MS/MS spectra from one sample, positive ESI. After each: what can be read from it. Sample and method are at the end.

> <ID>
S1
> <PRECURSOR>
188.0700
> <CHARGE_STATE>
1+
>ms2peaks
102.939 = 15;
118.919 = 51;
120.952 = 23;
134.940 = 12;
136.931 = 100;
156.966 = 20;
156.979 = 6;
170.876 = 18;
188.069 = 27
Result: Ion formula probably C9H11NNaO2+. This scan alone may not settle the call. Some main peaks are unassigned, so the spectrum may be mixed. Retention time: 4.2 min.

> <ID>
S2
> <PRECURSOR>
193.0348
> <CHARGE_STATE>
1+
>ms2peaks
56.965 = 3;
68.999 = 10;
80.947 = 14;
82.950 = 8;
87.008 = 30 C3H3O3+ (loss of C3H6O4);
89.082 = 5;
90.903 = 12;
111.007 = 74 C5H3O3+ (loss of CH6O4);
115.004 = 9;
128.968 = 4;
129.017 = 53;
130.019 = 4;
137.920 = 6;
139.003 = 100;
142.948 = 14;
147.007 = 8;
147.025 = 5;
174.977 = 12
Result: [M+H]+ of C6H8O7, probably Citric acid, O=C(O)CC(O)(CC(=O)O)C(=O)O. Likely class: Carboxylic acids and derivatives. This scan alone may not settle the call. Retention time: 2.5 min.
Structure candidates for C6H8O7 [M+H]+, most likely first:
Citric acid, O=C(O)CC(O)(CC(=O)O)C(=O)O: 82%
none of these: 18%

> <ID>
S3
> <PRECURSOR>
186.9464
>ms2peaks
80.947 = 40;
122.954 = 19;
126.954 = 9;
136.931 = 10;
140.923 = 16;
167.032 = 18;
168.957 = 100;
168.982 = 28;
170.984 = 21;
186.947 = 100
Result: Likely inorganic or metal-containing ion. Retention time: 2.1 min.

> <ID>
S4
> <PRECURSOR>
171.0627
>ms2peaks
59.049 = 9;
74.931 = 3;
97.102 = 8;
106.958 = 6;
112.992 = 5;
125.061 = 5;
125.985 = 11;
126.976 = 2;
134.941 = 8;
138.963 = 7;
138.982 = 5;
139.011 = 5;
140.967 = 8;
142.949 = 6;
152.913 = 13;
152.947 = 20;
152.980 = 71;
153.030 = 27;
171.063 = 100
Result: Likely inorganic or metal-containing ion. This scan alone may not settle the call. Retention time: 5.3 min.

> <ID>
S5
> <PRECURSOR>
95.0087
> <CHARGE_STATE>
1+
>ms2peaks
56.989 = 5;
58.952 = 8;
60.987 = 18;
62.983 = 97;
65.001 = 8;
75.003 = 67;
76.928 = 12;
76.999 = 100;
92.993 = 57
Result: Likely inorganic or metal-containing ion. This scan alone may not settle the call. Retention time: 0.8 min.

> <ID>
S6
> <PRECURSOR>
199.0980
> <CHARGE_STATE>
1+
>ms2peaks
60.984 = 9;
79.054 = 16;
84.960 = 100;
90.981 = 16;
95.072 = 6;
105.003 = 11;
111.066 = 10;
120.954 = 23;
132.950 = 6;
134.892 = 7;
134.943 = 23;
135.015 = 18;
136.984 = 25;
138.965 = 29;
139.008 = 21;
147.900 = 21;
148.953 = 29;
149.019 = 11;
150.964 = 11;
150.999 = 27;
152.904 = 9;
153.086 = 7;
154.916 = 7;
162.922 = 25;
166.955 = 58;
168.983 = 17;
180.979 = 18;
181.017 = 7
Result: No confident match or formula. Retention time: 7.0 min.

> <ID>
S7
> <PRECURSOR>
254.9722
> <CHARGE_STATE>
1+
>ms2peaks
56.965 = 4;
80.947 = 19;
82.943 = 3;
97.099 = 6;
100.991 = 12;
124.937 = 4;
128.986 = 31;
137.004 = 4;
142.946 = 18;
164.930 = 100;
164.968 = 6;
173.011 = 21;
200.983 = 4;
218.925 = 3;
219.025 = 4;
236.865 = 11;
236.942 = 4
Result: Likely inorganic or metal-containing ion. This scan alone may not settle the call. Retention time: 2.0 min.

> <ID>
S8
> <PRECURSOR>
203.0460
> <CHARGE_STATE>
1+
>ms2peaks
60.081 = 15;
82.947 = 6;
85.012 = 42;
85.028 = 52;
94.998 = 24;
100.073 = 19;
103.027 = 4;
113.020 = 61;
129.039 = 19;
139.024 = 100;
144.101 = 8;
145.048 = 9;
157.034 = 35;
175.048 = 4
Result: No confident match or formula. Retention time: 1.9 min.

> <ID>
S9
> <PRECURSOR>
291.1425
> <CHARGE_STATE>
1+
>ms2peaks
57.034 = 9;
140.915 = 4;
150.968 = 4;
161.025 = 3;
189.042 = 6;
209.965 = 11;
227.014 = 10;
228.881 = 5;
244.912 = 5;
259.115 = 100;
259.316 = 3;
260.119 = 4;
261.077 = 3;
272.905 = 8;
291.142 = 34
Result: Mass differences fit CH4O to 259.115. Retention time: 6.0 min.

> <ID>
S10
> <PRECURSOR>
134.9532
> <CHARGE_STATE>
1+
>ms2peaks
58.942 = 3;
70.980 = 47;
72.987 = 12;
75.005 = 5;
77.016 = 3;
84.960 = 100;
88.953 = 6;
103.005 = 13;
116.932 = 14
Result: Likely inorganic or metal-containing ion. Retention time: 6.8 min.

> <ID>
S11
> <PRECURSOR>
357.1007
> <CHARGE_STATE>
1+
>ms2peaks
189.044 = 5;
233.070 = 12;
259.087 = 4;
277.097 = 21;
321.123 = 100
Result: Tentative formulas, best first: C19H18ClN2O3+ 0.15. Mass differences fit HCl to 321.123. Retention time: 6.3 min.

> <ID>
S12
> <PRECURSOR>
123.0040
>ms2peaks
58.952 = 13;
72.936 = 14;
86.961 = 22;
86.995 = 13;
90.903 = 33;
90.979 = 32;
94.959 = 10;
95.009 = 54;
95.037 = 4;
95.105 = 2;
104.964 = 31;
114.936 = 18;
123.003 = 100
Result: Likely inorganic or metal-containing ion. This scan alone may not settle the call. Retention time: 2.2 min.

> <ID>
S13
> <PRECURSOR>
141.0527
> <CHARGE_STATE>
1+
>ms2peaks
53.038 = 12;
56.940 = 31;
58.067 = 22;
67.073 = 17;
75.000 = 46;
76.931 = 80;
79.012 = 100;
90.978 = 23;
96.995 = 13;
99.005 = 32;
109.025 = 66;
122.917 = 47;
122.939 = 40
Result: Mass differences fit CH4O to 109.025, C3H6 to 99.005. Retention time: 5.3 min.

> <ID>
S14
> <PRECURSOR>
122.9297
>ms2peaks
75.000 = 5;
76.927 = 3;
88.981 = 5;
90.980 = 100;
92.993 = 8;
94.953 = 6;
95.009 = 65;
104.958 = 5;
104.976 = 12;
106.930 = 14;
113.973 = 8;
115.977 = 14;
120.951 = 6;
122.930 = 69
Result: Likely inorganic or metal-containing ion. Retention time: 6.8 min.

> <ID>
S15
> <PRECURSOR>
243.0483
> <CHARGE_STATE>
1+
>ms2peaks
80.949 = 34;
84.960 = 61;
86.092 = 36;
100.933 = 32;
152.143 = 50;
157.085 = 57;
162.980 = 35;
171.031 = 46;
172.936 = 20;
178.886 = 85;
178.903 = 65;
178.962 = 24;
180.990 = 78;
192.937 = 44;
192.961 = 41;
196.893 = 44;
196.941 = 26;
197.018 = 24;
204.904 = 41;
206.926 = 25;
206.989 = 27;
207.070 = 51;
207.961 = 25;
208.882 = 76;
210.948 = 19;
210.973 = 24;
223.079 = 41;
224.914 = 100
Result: Mass differences fit HCl to 207.070. Retention time: 6.0 min.

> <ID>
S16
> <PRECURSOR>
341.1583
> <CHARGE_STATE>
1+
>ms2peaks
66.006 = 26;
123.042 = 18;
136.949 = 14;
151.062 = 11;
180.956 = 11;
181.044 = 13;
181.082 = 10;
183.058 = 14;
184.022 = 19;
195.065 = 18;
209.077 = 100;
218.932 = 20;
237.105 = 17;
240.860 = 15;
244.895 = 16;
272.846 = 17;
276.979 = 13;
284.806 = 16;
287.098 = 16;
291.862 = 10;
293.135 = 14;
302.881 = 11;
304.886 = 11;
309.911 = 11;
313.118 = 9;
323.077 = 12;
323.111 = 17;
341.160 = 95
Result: Ion formula probably C15H26NaO7+. This spectrum alone may not be enough to confirm it. Retention time: 7.4 min.

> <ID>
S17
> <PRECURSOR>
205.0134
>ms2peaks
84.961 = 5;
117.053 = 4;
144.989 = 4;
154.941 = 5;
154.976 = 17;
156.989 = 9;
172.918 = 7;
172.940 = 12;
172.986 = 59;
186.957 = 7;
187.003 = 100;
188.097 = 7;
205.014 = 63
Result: Tentative formulas, best first: C5H6ClN4O3+ 0.20. Mass differences fit H2O to 187.003, CH4O to 172.986. Retention time: 7.4 min.

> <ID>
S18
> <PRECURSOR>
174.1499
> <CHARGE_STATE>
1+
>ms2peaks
56.050 = 5 C3H6N+ (loss of C6H14O2);
59.048 = 16 C3H7O+ (loss of C6H13NO);
70.065 = 3 C4H8N+ (loss of C5H12O2);
72.080 = 3 C4H10N+ (loss of C5H10O2);
79.056 = 7;
81.070 = 4 C6H9+ (loss of C3H11NO2);
81.952 = 10;
82.064 = 8;
84.081 = 4 C5H10N+ (loss of C4H10O2);
91.055 = 10 C7H7+ (loss of C2H13NO2);
98.097 = 49 C6H12N+ (loss of C3H8O2);
109.973 = 2;
114.092 = 9 C6H12NO+ (loss of C3H8O);
116.069 = 6;
116.107 = 20 C6H14NO+ (loss of C3H6O);
127.097 = 7;
142.949 = 9;
156.137 = 9 C9H18NO+ (loss of H2O);
174.149 = 100 precursor
Result: Ion formula C9H20NO2+; adduct and structure open. Retention time: 1.8 min.
Structure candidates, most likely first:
Triisopropanolamine, CC(O)CN(CC(C)O)CC(C)O as [M+H-H2O]+: 30%
1-(2,6-dimethylmorpholin-4-yl)propan-2-ol, CC(O)CN1CC(C)OC(C)C1 as [M+H]+: 14%
none of these: 56%

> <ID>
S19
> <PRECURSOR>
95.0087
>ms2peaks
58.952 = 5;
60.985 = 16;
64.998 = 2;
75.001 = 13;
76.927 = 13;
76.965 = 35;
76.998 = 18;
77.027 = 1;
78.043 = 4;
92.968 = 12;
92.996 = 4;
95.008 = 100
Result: Mass differences fit H2O to 76.998, HF to 75.001. Retention time: 2.7 min.

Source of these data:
Species: Mus musculus
MS platform: 6545 Q-TOF LC/MS
Sample: extract: chloroform-methanol-water (1:3:1); material: bronchoalveolar lavage fluid; health: ARDS (acute respiratory distress syndrome); treatment: IL-4 engineered extracellular vesicles; latitude and longitude as deposited: 40.00 N, 83.02 W
Project: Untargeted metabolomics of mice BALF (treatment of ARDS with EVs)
